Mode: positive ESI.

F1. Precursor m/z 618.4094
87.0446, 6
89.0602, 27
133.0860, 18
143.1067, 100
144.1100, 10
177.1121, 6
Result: [M+NH4]+ of C28H56O13, probably CCCCCC(=O)OCCOCCOCCOCCOCCOCCOCCOCCOCCOCCOCCO. Retention 4.0 min.
Assigned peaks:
87.0446: C4H7O2+
89.0602: C4H9O2+
143.1067: C8H15O2+
Chance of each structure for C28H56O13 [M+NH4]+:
0.72 CCCCCC(=O)OCCOCCOCCOCCOCCOCCOCCOCCOCCOCCOCCO
0.03 CCC(C)(C)C(=O)OCCOCCOCCOCCOCCOCCOCCOCCOCCOCCOCCO
0.25 none of these

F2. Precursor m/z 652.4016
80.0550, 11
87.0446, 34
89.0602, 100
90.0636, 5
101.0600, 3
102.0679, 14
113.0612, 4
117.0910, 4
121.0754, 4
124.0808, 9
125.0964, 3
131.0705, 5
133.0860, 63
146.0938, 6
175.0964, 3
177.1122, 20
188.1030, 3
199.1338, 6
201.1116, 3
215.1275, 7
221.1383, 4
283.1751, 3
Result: Best ion formula, uncertain: C35H58NO10+. The call may need more than this one scan. Retention 3.9 min.
Assigned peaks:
87.0446: C4H7O2+
131.0705: C6H11O3+
199.1338: C11H19O3+
215.1275: C11H19O4+

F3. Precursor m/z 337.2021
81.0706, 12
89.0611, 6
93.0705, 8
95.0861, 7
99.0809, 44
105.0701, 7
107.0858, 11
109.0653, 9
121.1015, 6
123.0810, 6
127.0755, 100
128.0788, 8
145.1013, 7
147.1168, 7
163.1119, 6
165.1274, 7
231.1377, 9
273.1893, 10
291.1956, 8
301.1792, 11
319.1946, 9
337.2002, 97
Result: C19H29O5+; most likely C19H28O5 as [M+H]+. No structure assigned. Retention 4.0 min.
Assigned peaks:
81.0706: C6H9+
93.0705: C7H9+
95.0861: C7H11+
99.0809: C6H11O+
105.0701: C8H9+
107.0858: C8H11+
109.0653: C7H9O+
121.1015: C9H13+
123.0810: C8H11O+
127.0755: C7H11O2+
145.1013: C11H13+
147.1168: C11H15+
163.1119: C11H15O+
165.1274: C11H17O+
231.1377: C15H19O2+
291.1956: C18H27O3+ loss of CH2O2
301.1792: C19H25O3+ loss of 2 H2O
337.2002: C19H29O5+ precursor

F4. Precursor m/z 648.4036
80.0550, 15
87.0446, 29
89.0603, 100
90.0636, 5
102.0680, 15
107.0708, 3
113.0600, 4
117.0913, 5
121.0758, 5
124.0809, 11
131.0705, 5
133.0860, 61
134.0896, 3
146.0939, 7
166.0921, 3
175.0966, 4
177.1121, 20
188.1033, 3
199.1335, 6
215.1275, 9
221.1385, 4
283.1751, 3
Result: Small ions: 121.0758 C7H9N2+, 89.0603 C4H9O2+, 87.0446 C4H7O2+. Retention 3.9 min.

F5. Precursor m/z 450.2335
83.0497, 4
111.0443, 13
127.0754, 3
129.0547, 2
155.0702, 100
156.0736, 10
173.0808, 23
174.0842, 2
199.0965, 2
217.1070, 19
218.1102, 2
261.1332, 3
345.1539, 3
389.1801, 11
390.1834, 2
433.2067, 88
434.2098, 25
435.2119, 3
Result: [M+NH4]+ of C20H32O10, probably 1,4,7,14,17,20-hexaoxacyclohexacosane-8,13,21,26-tetrone, O=C1CCCCC(=O)OCCOCCOC(=O)CCCCC(=O)OCCOCCO1. Likely class: Carboxylic acids and derivatives. Retention 3.8 min.
Assigned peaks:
83.0497: C5H7O+
111.0443: C6H7O2+
155.0702: C8H11O3+
173.0808: C8H13O4+
217.1070: C10H17O5+
389.1801: C18H29O9+ loss of C2H7NO
433.2067: C20H33O10+ loss of NH3
Chance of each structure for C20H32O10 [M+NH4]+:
0.74 1,4,7,14,17,20-hexaoxacyclohexacosane-8,13,21,26-tetrone, O=C1CCCCC(=O)OCCOCCOC(=O)CCCCC(=O)OCCOCCO1
0.26 none of these

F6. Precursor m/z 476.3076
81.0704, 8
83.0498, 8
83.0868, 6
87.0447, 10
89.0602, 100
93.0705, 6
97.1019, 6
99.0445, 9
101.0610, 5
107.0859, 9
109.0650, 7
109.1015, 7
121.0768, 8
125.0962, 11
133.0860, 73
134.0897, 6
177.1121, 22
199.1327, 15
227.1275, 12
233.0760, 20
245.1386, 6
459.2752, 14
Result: [M+NH4]+ of C20H42O11, probably decaethylene glycol, OCCOCCOCCOCCOCCOCCOCCOCCOCCOCCO. Likely class: Organooxygen compounds. Retention 4.0 min.
Assigned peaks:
81.0704: C6H9+
83.0498: C5H7O+
87.0447: C4H7O2+
89.0602: C4H9O2+
93.0705: C7H9+
97.1019: C7H13+
99.0445: C5H7O2+
107.0859: C8H11+
109.0650: C7H9O+
109.1015: C8H13+
125.0962: C8H13O+
199.1327: C11H19O3+
227.1275: C12H19O4+
245.1386: C12H21O5+
Chance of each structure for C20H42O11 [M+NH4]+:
0.82 decaethylene glycol, OCCOCCOCCOCCOCCOCCOCCOCCOCCOCCO
0.18 none of these

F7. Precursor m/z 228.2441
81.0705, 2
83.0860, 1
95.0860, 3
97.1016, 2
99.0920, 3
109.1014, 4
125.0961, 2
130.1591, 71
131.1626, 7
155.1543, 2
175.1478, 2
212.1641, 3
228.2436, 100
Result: Small ions: 130.1591 C8H20N+. Candidate ion formulas, none certain: C13H30N3+ (64% of fragment height). Retention 4.0 min.

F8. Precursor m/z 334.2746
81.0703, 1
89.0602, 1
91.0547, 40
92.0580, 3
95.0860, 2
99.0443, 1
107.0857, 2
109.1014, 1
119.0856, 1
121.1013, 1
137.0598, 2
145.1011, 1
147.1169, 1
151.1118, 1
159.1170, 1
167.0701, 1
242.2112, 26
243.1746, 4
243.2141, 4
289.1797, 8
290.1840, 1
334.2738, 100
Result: C21H36NO2+; most likely C21H36NO2 as [M]+. No structure assigned. Retention 3.9 min.
Assigned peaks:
91.0547: C7H7+
95.0860: C7H11+
242.2112: C14H28NO2+ loss of C7H8
334.2738: C21H36NO2+ precursor
Chance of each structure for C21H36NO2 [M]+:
0.21 C[N+](C)(CCCCCCCCCCCC(=O)O)Cc1ccccc1 (in silico)
0.79 none of these

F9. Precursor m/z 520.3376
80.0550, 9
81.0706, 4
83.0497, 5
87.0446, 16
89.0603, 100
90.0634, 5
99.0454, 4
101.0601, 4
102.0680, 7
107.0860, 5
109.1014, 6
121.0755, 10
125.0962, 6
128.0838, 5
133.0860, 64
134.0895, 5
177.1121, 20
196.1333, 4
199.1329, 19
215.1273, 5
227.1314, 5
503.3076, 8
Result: [M+NH4]+ of C22H46O12, probably undecaethylene glycol, OCCOCCOCCOCCOCCOCCOCCOCCOCCOCCOCCO. Likely class: Organooxygen compounds. Retention 4.0 min.
Assigned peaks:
81.0706: C6H9+
83.0497: C5H7O+
87.0446: C4H7O2+
89.0603: C4H9O2+
101.0601: C5H9O2+
107.0860: C8H11+
109.1014: C8H13+
125.0962: C8H13O+
196.1333: C11H18NO2+
199.1329: C11H19O3+
215.1273: C11H19O4+
503.3076: C22H47O12+ loss of NH3
Chance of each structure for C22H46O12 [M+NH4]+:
0.79 undecaethylene glycol, OCCOCCOCCOCCOCCOCCOCCOCCOCCOCCOCCO
0.21 none of these

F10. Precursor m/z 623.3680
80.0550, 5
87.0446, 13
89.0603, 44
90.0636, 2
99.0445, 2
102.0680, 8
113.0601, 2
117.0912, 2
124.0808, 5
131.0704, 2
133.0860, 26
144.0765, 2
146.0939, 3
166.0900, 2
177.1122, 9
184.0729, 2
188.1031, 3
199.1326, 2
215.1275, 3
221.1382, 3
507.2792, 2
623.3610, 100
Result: Small ions: 89.0603 C4H9O2+, 87.0446 C4H7O2+. Retention 4.0 min.

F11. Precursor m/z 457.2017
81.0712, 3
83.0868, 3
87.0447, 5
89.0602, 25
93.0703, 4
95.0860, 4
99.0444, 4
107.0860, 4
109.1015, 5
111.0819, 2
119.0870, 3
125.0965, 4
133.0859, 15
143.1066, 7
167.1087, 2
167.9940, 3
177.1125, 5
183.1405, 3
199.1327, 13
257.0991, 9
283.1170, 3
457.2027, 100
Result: Small ions: 109.1015 C8H13+, 107.0860 C8H11+, 95.0860 C7H11+, 93.0703 C7H9+, 89.0602 C4H9O2+, 87.0447 C4H7O2+, 83.0868 C6H11+. Candidate ion formulas, none certain: C17H33N2O12+ (86% of fragment height). Retention 3.9 min.

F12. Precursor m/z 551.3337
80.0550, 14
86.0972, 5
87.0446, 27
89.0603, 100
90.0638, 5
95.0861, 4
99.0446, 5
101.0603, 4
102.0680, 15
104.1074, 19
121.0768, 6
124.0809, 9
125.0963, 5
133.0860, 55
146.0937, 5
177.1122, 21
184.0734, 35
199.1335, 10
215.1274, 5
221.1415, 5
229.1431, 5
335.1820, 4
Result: Small ions: 104.1074 C5H14NO+, 99.0446 C5H7O2+, 89.0603 C4H9O2+, 87.0446 C4H7O2+, 86.0972 C5H12N+. Retention 3.9 min.

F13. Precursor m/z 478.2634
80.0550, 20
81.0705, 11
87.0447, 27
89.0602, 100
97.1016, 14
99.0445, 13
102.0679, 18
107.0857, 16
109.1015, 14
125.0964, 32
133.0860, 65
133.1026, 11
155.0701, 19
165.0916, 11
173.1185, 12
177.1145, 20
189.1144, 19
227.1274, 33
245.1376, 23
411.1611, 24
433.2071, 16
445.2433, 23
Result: Precursor loses C2H7N to 433.2071. Small ions: 109.1015 C8H13+, 107.0857 C8H11+, 97.1016 C7H13+, 89.0602 C4H9O2+, 87.0447 C4H7O2+, 81.0705 C6H9+. Candidate ion formulas, none certain: C22H40NO10+ (90% of fragment height). Retention 3.8 min.

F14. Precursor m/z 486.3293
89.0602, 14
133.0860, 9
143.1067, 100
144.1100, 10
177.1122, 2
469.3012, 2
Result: Tentatively CCCCCC(=O)OCCOCCOCCOCCOCCOCCOCCOCCO (C22H44O10, [M+NH4]+). Retention 3.9 min.
Assigned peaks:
89.0602: C4H9O2+
143.1067: C8H15O2+
Chance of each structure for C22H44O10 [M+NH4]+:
0.53 CCCCCC(=O)OCCOCCOCCOCCOCCOCCOCCOCCO
0.47 none of these

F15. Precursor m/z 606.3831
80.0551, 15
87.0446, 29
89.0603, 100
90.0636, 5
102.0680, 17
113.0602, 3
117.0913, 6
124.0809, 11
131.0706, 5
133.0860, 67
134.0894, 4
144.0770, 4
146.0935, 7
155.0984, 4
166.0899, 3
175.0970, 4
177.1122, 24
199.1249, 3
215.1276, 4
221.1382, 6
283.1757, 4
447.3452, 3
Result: Small ions: 89.0603 C4H9O2+, 87.0446 C4H7O2+. Retention 3.9 min.

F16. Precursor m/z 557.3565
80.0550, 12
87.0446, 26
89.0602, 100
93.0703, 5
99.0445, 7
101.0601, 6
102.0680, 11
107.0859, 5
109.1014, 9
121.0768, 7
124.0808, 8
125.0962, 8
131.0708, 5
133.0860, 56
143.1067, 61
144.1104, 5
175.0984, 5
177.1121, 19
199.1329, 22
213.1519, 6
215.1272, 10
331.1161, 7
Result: C26H53O12+; most likely C26H52O12 as [M+H]+. No structure assigned. Retention 4.0 min.
Assigned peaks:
87.0446: C4H7O2+
89.0602: C4H9O2+
93.0703: C7H9+
99.0445: C5H7O2+
101.0601: C5H9O2+
107.0859: C8H11+
109.1014: C8H13+
125.0962: C8H13O+
131.0708: C6H11O3+
143.1067: C8H15O2+
199.1329: C11H19O3+
215.1272: C11H19O4+
Chance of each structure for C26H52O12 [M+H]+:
0.29 CCCCCC(=O)OCCOCCOCCOCCOCCOCCOCCOCCOCCOCCO
0.71 none of these

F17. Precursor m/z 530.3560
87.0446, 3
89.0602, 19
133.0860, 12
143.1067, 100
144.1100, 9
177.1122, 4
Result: Tentatively CCCCCC(=O)OCCOCCOCCOCCOCCOCCOCCOCCOCCO (C24H48O11, [M+NH4]+). Retention 3.9 min.
Assigned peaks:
89.0602: C4H9O2+
143.1067: C8H15O2+
Chance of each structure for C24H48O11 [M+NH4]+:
0.68 CCCCCC(=O)OCCOCCOCCOCCOCCOCCOCCOCCOCCO
0.32 none of these

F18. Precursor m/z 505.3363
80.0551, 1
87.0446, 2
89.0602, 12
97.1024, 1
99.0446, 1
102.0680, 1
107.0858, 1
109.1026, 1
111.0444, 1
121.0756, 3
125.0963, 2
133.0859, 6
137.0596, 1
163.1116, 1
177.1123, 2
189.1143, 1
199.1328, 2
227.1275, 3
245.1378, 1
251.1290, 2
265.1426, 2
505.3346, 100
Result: [M+Na]+ of C24H50O9; a weak lead is PPG (8), CC(O)COC(C)COC(C)COC(C)COC(C)COC(C)COC(C)COC(C)CO or something close to it. Likely class: Organooxygen compounds. Another ion of the same compound would help confirm this. Retention 3.9 min.
Assigned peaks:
87.0446: C4H7O2+
89.0602: C4H9O2+
99.0446: C5H7O2+
107.0858: C8H11+
111.0444: C6H7O2+
125.0963: C8H13O+
137.0596: C8H9O2+
163.1116: C11H15O+
199.1328: C11H19O3+
227.1275: C12H19O4+
251.1290: C14H19O4+
505.3346: C24H50NaO9+ precursor

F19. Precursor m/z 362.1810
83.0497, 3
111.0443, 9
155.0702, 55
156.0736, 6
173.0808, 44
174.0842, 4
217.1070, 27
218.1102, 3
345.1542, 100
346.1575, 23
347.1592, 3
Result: Tentatively 1,4,11,14-tetraoxacycloicosane-5,10,15,20-tetrone, O=C1CCCCC(=O)OCCOC(=O)CCCCC(=O)OCCO1 (C16H24O8, [M+NH4]+). Likely class: Carboxylic acids and derivatives. Retention 3.8 min.
Assigned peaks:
111.0443: C6H7O2+
155.0702: C8H11O3+
173.0808: C8H13O4+
217.1070: C10H17O5+
345.1542: C16H25O8+ loss of NH3
Chance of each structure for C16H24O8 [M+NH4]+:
0.54 1,4,11,14-tetraoxacycloicosane-5,10,15,20-tetrone, O=C1CCCCC(=O)OCCOC(=O)CCCCC(=O)OCCO1
0.03 1,6,11,16-tetraoxacycloicosane-2,5,12,15-tetrone, O=C1CCC(=O)OCCCCOC(=O)CCC(=O)OCCCCO1
0.43 none of these

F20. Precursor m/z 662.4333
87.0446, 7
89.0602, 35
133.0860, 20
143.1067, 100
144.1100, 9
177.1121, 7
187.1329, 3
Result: [M+NH4]+ of C30H60O14, probably CCCCCC(=O)OCCOCCOCCOCCOCCOCCOCCOCCOCCOCCOCCOCCO. Likely class: Fatty Acyls. Retention 4.0 min.
Assigned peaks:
87.0446: C4H7O2+
89.0602: C4H9O2+
143.1067: C8H15O2+
Chance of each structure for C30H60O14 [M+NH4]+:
0.74 CCCCCC(=O)OCCOCCOCCOCCOCCOCCOCCOCCOCCOCCOCCOCCO
0.26 none of these

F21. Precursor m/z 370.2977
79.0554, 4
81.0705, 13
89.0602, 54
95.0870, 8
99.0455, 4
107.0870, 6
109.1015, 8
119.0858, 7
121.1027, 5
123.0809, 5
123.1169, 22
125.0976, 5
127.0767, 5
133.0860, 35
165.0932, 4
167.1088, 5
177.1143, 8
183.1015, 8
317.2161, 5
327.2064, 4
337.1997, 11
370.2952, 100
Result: Best ion formula, uncertain: C21H40NO4+. This scan alone may not settle the call. Retention 4.0 min.
Assigned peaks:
79.0554: C6H7+
81.0705: C6H9+
109.1015: C8H13+
119.0858: C9H11+
123.0809: C8H11O+
123.1169: C9H15+
127.0767: C7H11O2+
183.1015: C10H15O3+
370.2952: C21H40NO4+ precursor

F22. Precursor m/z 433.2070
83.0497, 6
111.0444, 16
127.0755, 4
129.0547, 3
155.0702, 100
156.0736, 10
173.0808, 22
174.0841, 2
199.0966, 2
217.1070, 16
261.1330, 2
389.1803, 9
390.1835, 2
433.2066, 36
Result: Tentatively 1,4,7,14,17,20-hexaoxacyclohexacosane-8,13,21,26-tetrone, O=C1CCCCC(=O)OCCOCCOC(=O)CCCCC(=O)OCCOCCO1 (C20H32O10, [M+H]+). Likely class: Carboxylic acids and derivatives. Retention 3.8 min.
Assigned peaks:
83.0497: C5H7O+
111.0444: C6H7O2+
127.0755: C7H11O2+
155.0702: C8H11O3+
173.0808: C8H13O4+
217.1070: C10H17O5+
389.1803: C18H29O9+ loss of C2H4O
433.2066: C20H33O10+ precursor
Chance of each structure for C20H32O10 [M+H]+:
0.67 1,4,7,14,17,20-hexaoxacyclohexacosane-8,13,21,26-tetrone, O=C1CCCCC(=O)OCCOCCOC(=O)CCCCC(=O)OCCOCCO1
0.33 none of these

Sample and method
Sample origin: Homo sapiens
Instrument: Q Exactive
Preparation in this study: Swabs with prewashed 50% ethanol, data dependent MS/MS on a Q Exactive.
Sample metadata: material: skin or object surface swab; extract: 50% ethanol swab
Study: MS Group 4 Person 4.1 through 4.4
MassIVE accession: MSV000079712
